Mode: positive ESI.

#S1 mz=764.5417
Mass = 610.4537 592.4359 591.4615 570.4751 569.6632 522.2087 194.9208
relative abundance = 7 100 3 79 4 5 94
ann = - [C31H63NO7P+] - [C33H64NO6+] - - -
Result: A weak lead: PS 34:0, C40H78NO10P, [M+H]+. A better scan would help confirm this. Estimated probability 0.61. RT = 956 s

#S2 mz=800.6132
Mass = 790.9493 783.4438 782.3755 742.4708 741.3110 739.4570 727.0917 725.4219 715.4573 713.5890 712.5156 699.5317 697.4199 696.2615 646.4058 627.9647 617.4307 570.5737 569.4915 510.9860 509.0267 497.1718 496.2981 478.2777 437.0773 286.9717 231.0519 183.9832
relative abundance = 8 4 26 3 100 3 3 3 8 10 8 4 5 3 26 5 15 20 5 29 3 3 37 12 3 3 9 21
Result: Ion formula probably C45H87NO8P+. A better scan would help confirm this. Much of the strong signal is not assigned to this ion. RT = 957 s

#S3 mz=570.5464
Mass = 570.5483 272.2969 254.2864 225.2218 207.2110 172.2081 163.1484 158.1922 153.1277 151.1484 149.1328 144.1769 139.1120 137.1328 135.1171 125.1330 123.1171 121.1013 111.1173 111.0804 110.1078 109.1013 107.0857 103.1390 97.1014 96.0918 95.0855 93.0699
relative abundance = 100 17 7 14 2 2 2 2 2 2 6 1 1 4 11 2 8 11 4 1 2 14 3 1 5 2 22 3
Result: Fragments with one fitting formula: 163.1484 C12H19+, 153.1277 C10H17O+, 151.1484 C11H19+, 149.1328 C11H17+, 139.1120 C9H15O+, 137.1328 C10H17+, 135.1171 C10H15+, 125.1330 C9H17+, 123.1171 C9H15+, 121.1013 C9H13+, 111.1173 C8H15+, 111.0804 C7H11O+, 109.1013 C8H13+, 107.0857 C8H11+, 97.1014 C7H13+, 95.0855 C7H11+, 93.0699 C7H9+. RT = 953 s

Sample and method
Mass spectrometer: LTQ Velos ETD
Run type: pooled QC
Method: LC-MS/MS lipidomics, positive mode
Data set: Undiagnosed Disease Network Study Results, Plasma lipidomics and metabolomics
